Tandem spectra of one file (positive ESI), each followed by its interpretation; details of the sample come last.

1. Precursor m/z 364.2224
72.0810/1.000 C4H10N+; 171.1496/0.372 C9H19N2O+; 199.1446/0.271 C10H19N2O2+; 122.0273/0.127; 55.0547/0.092 C4H7+; 123.0445/0.079 C7H7O2+; 229.0899/0.075; 120.0811/0.072 C8H10N+; 137.0237/0.070 C7H5O3+; 165.0548/0.063 C9H9O3+; 55.0183/0.061 C3H3O+; 311.0920/0.060; 189.0552/0.058 C11H9O3+; 166.0584/0.058; 225.1133/0.055 C12H17O4+; 282.1169/0.052; 109.0287/0.049 C6H5O2+; 328.1218/0.046; 202.0178/0.044; 283.0965/0.039; 107.0496/0.039; 76.0218/0.038; 161.0966/0.038; 91.0546/0.037; 265.1540/0.037; 301.1084/0.037; 133.1013/0.035; 241.0874/0.034
What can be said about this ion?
Tentatively Val-Val-Phe, CC(C)C(N)C(=O)NC(C(=O)NC(Cc1ccccc1)C(=O)O)C(C)C or a related isomer (C19H29N3O4, [M+H]+). Likely class: Polypeptides. Elutes at 4.2 min.
Possible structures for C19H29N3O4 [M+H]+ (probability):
  0.59 Val-Val-Phe, CC(C)C(N)C(=O)NC(C(=O)NC(Cc1ccccc1)C(=O)O)C(C)C
  0.41 something else

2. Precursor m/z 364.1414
72.0810/1.000; 171.1502/0.250; 120.0813/0.236; 199.1444/0.198; 311.0927/0.153 C18H15O5+; 241.0863/0.143 C15H13O3+; 283.0969/0.120 C17H15O4+; 301.1078/0.114 C17H17O5+; 123.0443/0.096 C7H7O2+; 107.0494/0.088 C7H7O+; 165.0550/0.084 C9H9O3+; 55.0184/0.081 C3H3O+; 122.0276/0.072; 189.0554/0.069 C11H9O3+; 229.0902/0.066; 152.0568/0.064; 247.1423/0.059; 55.0547/0.055 C4H7+; 147.0450/0.053 C9H7O2+; 219.1495/0.049; 223.0762/0.049 C15H11O2+; 126.0231/0.048; 97.0652/0.048 C6H9O+; 364.1407/0.046 precursor; 164.0469/0.045; 195.0820/0.044; 255.1017/0.043 C16H15O3+; 166.0582/0.042
Best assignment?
Tentative composition C18H22NO7+. This scan alone may not settle the call. Elutes at 4.2 min.

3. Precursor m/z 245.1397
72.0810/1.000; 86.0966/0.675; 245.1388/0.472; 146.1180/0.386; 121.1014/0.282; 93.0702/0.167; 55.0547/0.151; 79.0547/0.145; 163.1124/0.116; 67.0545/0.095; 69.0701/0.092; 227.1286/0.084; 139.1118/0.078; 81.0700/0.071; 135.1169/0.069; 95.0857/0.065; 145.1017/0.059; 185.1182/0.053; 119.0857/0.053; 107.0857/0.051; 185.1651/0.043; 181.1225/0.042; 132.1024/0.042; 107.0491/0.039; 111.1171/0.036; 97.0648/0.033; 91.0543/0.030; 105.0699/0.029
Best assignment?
Fragments with one fitting formula: 139.1118 C9H15O+, 135.1169 C10H15+, 121.1014 C9H13+, 107.0857 C8H11+, 95.0857 C7H11+, 93.0702 C7H9+, 86.0966 C5H12N+, 81.0700 C6H9+, 79.0547 C6H7+, 72.0810 C4H10N+, 69.0701 C5H9+, 67.0545 C5H7+, 55.0547 C4H7+. Often a marker: 86.0966 (leucine or isoleucine immonium); isomers are possible. No formula scored well. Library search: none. Elutes at 4.2 min.

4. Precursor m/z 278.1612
97.0650/1.000 C6H9O+; 115.0757/0.754 C6H11O2+; 189.1130/0.459 C9H17O4+; 97.1014/0.267 C7H13+; 69.0701/0.259 C5H9+; 55.0546/0.245 C4H7+; 243.1233/0.226 C12H19O5+; 125.0962/0.225 C8H13O+; 107.0495/0.161 C7H7O+; 79.0543/0.155 C6H7+; 57.0339/0.136 C3H5O+; 125.0597/0.135 C7H9O2+; 91.0545/0.133 C7H7+; 83.0857/0.125 C6H11+; 81.0701/0.123 C6H9+; 123.0809/0.101 C8H11O+; 101.0599/0.095 C5H9O2+; 165.0912/0.094 C10H13O2+; 197.1179/0.089 C11H17O3+; 215.1283/0.088 C11H19O4+; 143.0708/0.087 C7H11O3+; 207.1381/0.080; 105.0702/0.076 C8H9+; 85.0285/0.073 C4H5O2+; 119.0859/0.072 C9H11+; 67.0544/0.067 C5H7+; 171.1014/0.063 C9H15O3+; 108.0525/0.061
Annotation?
C12H24NO6+; most likely C12H20O6 as [M+NH4]+. No structure assigned. Elutes at 4.2 min.

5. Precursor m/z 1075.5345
70.0654/1.000 C4H8N+; 86.0966/0.577 C5H12N+; 169.0976/0.217 C8H13N2O2+; 141.1023/0.172 C7H13N2O+; 576.2672/0.075; 797.4001/0.070; 254.1493/0.066; 817.8671/0.066; 298.1407/0.065; 74.0600/0.062 C3H8NO+; 185.0914/0.060; 446.0735/0.058; 284.1254/0.053; 279.1330/0.050; 577.8928/0.049; 143.1183/0.049 C7H15N2O+; 563.9156/0.048; 1004.8315/0.048; 259.9249/0.048; 187.1453/0.048 C9H19N2O2+; 537.8212/0.043; 103.9514/0.041
What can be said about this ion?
C49H75N10O17+; most likely C49H74N10O17 as [M+H]+. No structure assigned. Elutes at 4.2 min.

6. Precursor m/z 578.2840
213.1238/1.000 C10H17N2O3+; 70.0654/0.811 C4H8N+; 86.0966/0.536 C5H12N+; 116.0707/0.161 C5H10NO2+; 101.0714/0.119 C4H9N2O+; 121.0288/0.102 C7H5O2+; 72.0810/0.085 C4H10N+; 366.1666/0.072 C17H24N3O6+; 120.0811/0.054 C8H10N+; 253.0813/0.042; 84.0445/0.038; 69.0700/0.037; 313.1896/0.037; 338.1719/0.036; 135.9143/0.035; 432.2803/0.031; 129.1343/0.029; 245.1080/0.029; 70.0290/0.028; 107.0493/0.026
Which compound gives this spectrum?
Tentative composition C27H40N5O9+. Elutes at 4.2 min.

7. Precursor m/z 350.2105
86.0966/1.000 C5H12N+; 157.1342/0.371 C8H17N2O+; 185.1288/0.182 C9H17N2O2+; 110.0715/0.155 C5H8N3+; 120.0811/0.142 C8H10N+; 166.0867/0.093 C9H12NO2+; 69.0701/0.091 C5H9+; 237.1243/0.081 C12H17N2O3+; 225.0912/0.069 C15H13O2+; 145.0651/0.064 C10H9O+; 107.0493/0.052 C7H7O+; 149.0596/0.050 C9H9O2+; 97.0655/0.050 C6H9O+; 86.0601/0.045 C4H8NO+; 131.0496/0.044 C9H7O+; 115.0395/0.037; 199.1805/0.037; 77.8957/0.034; 131.0708/0.033; 251.1499/0.033; 240.9859/0.032
What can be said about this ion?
Likely Ile-Ala-Phe, CCC(C)C(N)C(=O)NC(C)C(=O)NC(Cc1ccccc1)C(=O)O or a close isomer (C18H27N3O4, [M+H]+). Likely class: Polypeptides. Elutes at 4.3 min.
Possible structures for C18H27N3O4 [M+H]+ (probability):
  0.71 Ile-Ala-Phe, CCC(C)C(N)C(=O)NC(C)C(=O)NC(Cc1ccccc1)C(=O)O
  0.06 Leu-Ala-Phe, CC(C)CC(N)C(=O)NC(C)C(=O)NC(Cc1ccccc1)C(=O)O
  0.23 something else

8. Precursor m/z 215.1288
215.1281/1.000 precursor; 133.1016/0.883 C10H13+; 95.0857/0.518 C7H11+; 151.1123/0.377 C10H15O+; 109.1013/0.338 C8H13+; 67.0545/0.280 C5H7+; 91.0544/0.237 C7H7+; 105.0703/0.234 C8H9+; 57.0339/0.162 C3H5O+; 81.0701/0.157 C6H9+; 179.1069/0.114 C11H15O2+; 107.0859/0.113 C8H11+; 74.0966/0.111; 197.1167/0.104 C11H17O3+; 161.0965/0.102 C11H13O+; 93.0701/0.099 C7H9+; 55.0546/0.095 C4H7+; 69.0700/0.094 C5H9+; 103.0392/0.092 C4H7O3+; 79.0545/0.090 C6H7+; 95.0493/0.078 C6H7O+; 97.0651/0.057 C6H9O+; 131.0866/0.057 C10H11+; 157.0658/0.056; 123.0802/0.056 C8H11O+; 141.0910/0.053 C8H13O2+; 83.0857/0.049 C6H11+; 108.9643/0.049
What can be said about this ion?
C11H19O4+; most likely C11H18O4 as [M+H]+. No structure assigned. Elutes at 4.3 min.

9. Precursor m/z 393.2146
86.0965/1.000 C5H12N+; 200.1397/0.884 C9H18N3O2+; 228.1346/0.389 C10H18N3O3+; 120.0810/0.378 C8H10N+; 155.1184/0.222 C8H15N2O+; 183.1124/0.215 C9H15N2O2+; 107.0495/0.179 C7H7O+; 166.0868/0.158 C9H12NO2+; 141.1025/0.147 C7H13N2O+; 138.0916/0.141 C8H12NO+; 98.0238/0.107 C4H4NO2+; 234.1244/0.094 C12H16N3O2+; 87.0555/0.068 C3H7N2O+; 110.0242/0.057 C5H4NO2+; 137.0602/0.048 C8H9O2+; 130.0655/0.046 C9H8N+; 229.7735/0.046; 69.0702/0.045 C5H9+; 345.1382/0.044; 131.0484/0.044; 91.0547/0.043 C7H7+; 52.9513/0.039
What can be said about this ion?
Tentatively Asn-Ile-Phe, CCC(C)C(NC(=O)C(N)CC(N)=O)C(=O)NC(Cc1ccccc1)C(=O)O or a related isomer (C19H28N4O5, [M+H]+). Likely class: Polypeptides. Elutes at 4.3 min.
Possible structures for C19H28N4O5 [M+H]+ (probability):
  0.10 Asn-Ile-Phe, CCC(C)C(NC(=O)C(N)CC(N)=O)C(=O)NC(Cc1ccccc1)C(=O)O
  0.08 Asn-Leu-Phe, CC(C)CC(NC(=O)C(N)CC(N)=O)C(=O)NC(Cc1ccccc1)C(=O)O
  0.82 something else

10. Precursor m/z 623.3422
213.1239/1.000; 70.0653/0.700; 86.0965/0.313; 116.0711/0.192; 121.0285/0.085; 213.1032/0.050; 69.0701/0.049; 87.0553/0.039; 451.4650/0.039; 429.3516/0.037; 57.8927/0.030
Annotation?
Fragments with one fitting formula: 116.0711 C5H10NO2+, 86.0965 C5H12N+, 70.0653 C4H8N+. Often a marker: 86.0965 (leucine or isoleucine immonium), 70.0653 (proline immonium); isomers are possible. No formula scored well. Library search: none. Elutes at 4.3 min.

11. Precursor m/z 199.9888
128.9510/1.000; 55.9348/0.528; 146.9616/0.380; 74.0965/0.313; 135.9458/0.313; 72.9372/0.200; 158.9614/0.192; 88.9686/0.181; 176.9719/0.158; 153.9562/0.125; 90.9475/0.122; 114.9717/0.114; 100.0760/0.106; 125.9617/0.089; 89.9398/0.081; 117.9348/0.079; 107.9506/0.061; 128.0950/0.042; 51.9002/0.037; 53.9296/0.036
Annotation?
Likely inorganic or metal-containing ion. Elutes at 4.3 min.

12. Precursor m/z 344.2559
86.0966/1.000 C5H12N+; 72.0809/0.682 C4H10N+; 185.1653/0.518 C10H21N2O+; 213.1602/0.456 C11H21N2O2+; 245.1866/0.069 C12H25N2O3+; 55.0546/0.064 C4H7+; 69.0701/0.028; 231.1696/0.025; 132.1024/0.023; 95.0860/0.018; 138.0085/0.017; 175.0402/0.015; 89.0066/0.015; 344.2521/0.015 precursor; 269.1808/0.015; 269.2105/0.014
Identity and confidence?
Tentatively Val-Leu-Ile, CCC(C)C(NC(=O)C(CC(C)C)NC(=O)C(N)C(C)C)C(=O)O or a related isomer (C17H33N3O4, [M+H]+). Likely class: Polypeptides. Elutes at 4.3 min.
Possible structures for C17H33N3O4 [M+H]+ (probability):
  0.06 Val-Ile-Ile, CCC(C)C(NC(=O)C(NC(=O)C(N)C(C)C)C(C)CC)C(=O)O
  0.04 Val-Ile-Leu, CCC(C)C(NC(=O)C(N)C(C)C)C(=O)NC(CC(C)C)C(=O)O
  0.03 Val-Leu-Ile, CCC(C)C(NC(=O)C(CC(C)C)NC(=O)C(N)C(C)C)C(=O)O
  0.87 something else

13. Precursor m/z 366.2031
173.1288/1.000 C8H17N2O2+; 86.0965/0.724 C5H12N+; 120.0810/0.411 C8H10N+; 123.0445/0.358 C7H7O2+; 201.1239/0.327 C9H17N2O3+; 60.0447/0.229 C2H6NO+; 149.0603/0.225 C9H9O2+; 87.0556/0.193 C3H7N2O+; 207.1133/0.173 C11H15N2O2+; 121.0652/0.143 C8H9O+; 166.0868/0.126 C9H12NO2+; 128.1075/0.118 C7H14NO+; 359.0093/0.058; 211.1334/0.052 C12H19O3+; 95.0492/0.051 C6H7O+; 235.1100/0.047; 144.0815/0.047 C10H10N+; 224.7638/0.047; 197.9073/0.040; 51.0080/0.037
Which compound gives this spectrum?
Tentatively Ser-Leu-Phe, CC(C)CC(NC(=O)C(N)CO)C(=O)NC(Cc1ccccc1)C(=O)O or a related isomer (C18H27N3O5, [M+H]+). Likely class: Polypeptides. Elutes at 4.4 min.
Possible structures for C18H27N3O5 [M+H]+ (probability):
  0.26 Ser-Leu-Phe, CC(C)CC(NC(=O)C(N)CO)C(=O)NC(Cc1ccccc1)C(=O)O
  0.07 Ser-Ile-Phe, CCC(C)C(NC(=O)C(N)CO)C(=O)NC(Cc1ccccc1)C(=O)O
  0.67 something else

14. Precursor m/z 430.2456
216.1232/1.000 C10H18NO4+; 430.2432/0.675 precursor; 159.0654/0.480 C7H11O4+ from *CCOC(=O)CCC(=O)OC; 99.0445/0.431 C5H7O2+; 115.0391/0.427 C5H7O3+ from *C(=O)CCC(=O)OC; 123.1173/0.310 C9H15+; 81.0700/0.272 C6H9+; 84.0810/0.238 C5H10N+ tetrahydropyridinium (piperidine type); 102.0916/0.214 C5H12NO+; 72.0811/0.156 C4H10N+; 294.0344/0.151; 55.0183/0.091 C3H3O+; 95.0859/0.080 C7H11+; 202.8349/0.076; 242.1396/0.075 C12H20NO4+; 87.0442/0.070 C4H7O2+ from *CCC(=O)OC; 70.0654/0.064 C4H8N+; 206.1801/0.062
Annotation?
[M+H]+ of C21H35NO8, probably COC(=O)CCC(=O)OCCN1C(C)(C)CC(OC(=O)CCC(=O)OC)CC1(C)C. Elutes at 4.4 min.
Possible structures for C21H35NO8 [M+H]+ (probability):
  0.75 COC(=O)CCC(=O)OCCN1C(C)(C)CC(OC(=O)CCC(=O)OC)CC1(C)C
  0.25 something else

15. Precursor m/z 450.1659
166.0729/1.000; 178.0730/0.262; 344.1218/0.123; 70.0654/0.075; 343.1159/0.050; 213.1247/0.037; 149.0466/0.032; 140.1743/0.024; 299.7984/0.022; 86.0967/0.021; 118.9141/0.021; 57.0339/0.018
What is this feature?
Fragments with one fitting formula: 166.0729 C6H8N5O+, 70.0654 C4H8N+. No formula scored well. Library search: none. Elutes at 4.4 min.

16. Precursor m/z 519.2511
272.1284/1.000 C16H18NO3+; 138.0918/0.398 C8H12NO+; 382.1650/0.309 C22H24NO5+; 123.0443/0.205 C7H7O2+; 107.0494/0.197 C7H7O+; 519.2500/0.118 precursor; 154.0865/0.116 C8H12NO2+; 288.1232/0.091 C16H18NO4+; 212.1075/0.063 C14H14NO+; 254.1168/0.061; 276.1238/0.051 C15H18NO4+; 179.0946/0.048; 94.0652/0.048 C6H8N+; 79.0543/0.046 C6H7+; 136.0762/0.044 C8H10NO+; 120.0808/0.038; 205.9598/0.037; 447.3764/0.036; 166.0873/0.035; 86.0965/0.033; 343.2599/0.032; 253.1595/0.032; 196.1127/0.032; 107.0434/0.031; 260.1250/0.031; 123.0679/0.031; 242.0468/0.028
Annotation?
Tentative composition C30H35N2O6+. Elutes at 4.4 min.

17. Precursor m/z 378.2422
72.0809/1.000 C4H10N+; 86.0966/0.961 C5H12N+; 120.0811/0.869 C8H10N+; 185.1654/0.496 C10H21N2O+; 213.1602/0.333 C11H21N2O2+; 163.0396/0.277 C9H7O3+; 219.1496/0.277 C13H19N2O+; 247.1443/0.135 C14H19N2O2+; 279.1709/0.120 C15H23N2O3+; 181.0500/0.119 C9H9O4+; 147.0443/0.101 C9H7O2+; 55.0545/0.085 C4H7+; 189.0549/0.080 C11H9O3+; 69.0702/0.077 C5H9+; 343.0800/0.075; 166.0865/0.068 C9H12NO2+; 93.0700/0.066 C7H9+; 81.0701/0.064 C6H9+; 123.0807/0.059 C8H11O+; 67.0545/0.057 C5H7+; 107.0491/0.055 C7H7O+; 233.1655/0.046 C14H21N2O+; 135.0442/0.046 C8H7O2+; 79.0544/0.044 C6H7+; 159.0921/0.044 C10H11N2+; 119.0857/0.043 C9H11+; 95.0856/0.042 C7H11+; 289.1820/0.040
What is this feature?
Tentatively Val-Phe-Ile, CCC(C)C(NC(=O)C(Cc1ccccc1)NC(=O)C(N)C(C)C)C(=O)O or a related isomer (C20H31N3O4, [M+H]+). Likely class: Polypeptides. Elutes at 4.4 min.

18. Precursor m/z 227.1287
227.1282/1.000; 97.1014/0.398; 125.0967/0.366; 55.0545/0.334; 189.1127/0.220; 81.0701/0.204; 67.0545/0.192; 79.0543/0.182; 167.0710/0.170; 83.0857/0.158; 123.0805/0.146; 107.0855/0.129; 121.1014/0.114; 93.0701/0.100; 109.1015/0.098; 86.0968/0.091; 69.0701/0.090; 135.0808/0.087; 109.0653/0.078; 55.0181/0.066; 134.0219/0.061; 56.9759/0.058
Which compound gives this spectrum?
Mass differences fit C6H10O4 to 81.0701. Fragments with one fitting formula: 167.0710 C9H11O3+, 135.0808 C9H11O+, 125.0967 C8H13O+, 123.0805 C8H11O+, 121.1014 C9H13+, 109.1015 C8H13+, 109.0653 C7H9O+, 107.0855 C8H11+, 97.1014 C7H13+, 93.0701 C7H9+, 86.0968 C5H12N+, 83.0857 C6H11+, 81.0701 C6H9+, 79.0543 C6H7+, 69.0701 C5H9+, 67.0545 C5H7+, 55.0545 C4H7+, 55.0181 C3H3O+. Often a marker: 86.0968 (leucine or isoleucine immonium); isomers are possible. No formula scored well. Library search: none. Elutes at 4.5 min.

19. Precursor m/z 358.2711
86.0966/1.000 C5H12N+; 199.1809/0.297 C11H23N2O+; 227.1757/0.211 C12H23N2O2+; 245.1860/0.055 C12H25N2O3+; 69.0701/0.052 C5H9+; 132.1021/0.019; 71.0249/0.010
Best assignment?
C18H36N3O4+; most likely C18H35N3O4 as [M+H]+. No structure assigned. Elutes at 4.5 min.
Possible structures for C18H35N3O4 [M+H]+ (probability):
  0.15 Leu-leu-leu, CC(C)CC(N)C(=O)NC(CC(C)C)C(=O)NC(CC(C)C)C(=O)O
  0.04 Ile-Ile-Ile, CCC(C)C(N)C(=O)NC(C(=O)NC(C(=O)O)C(C)CC)C(C)CC
  0.81 something else

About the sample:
Sample origin: Mus musculus
Acquired on: Q Exactive
Study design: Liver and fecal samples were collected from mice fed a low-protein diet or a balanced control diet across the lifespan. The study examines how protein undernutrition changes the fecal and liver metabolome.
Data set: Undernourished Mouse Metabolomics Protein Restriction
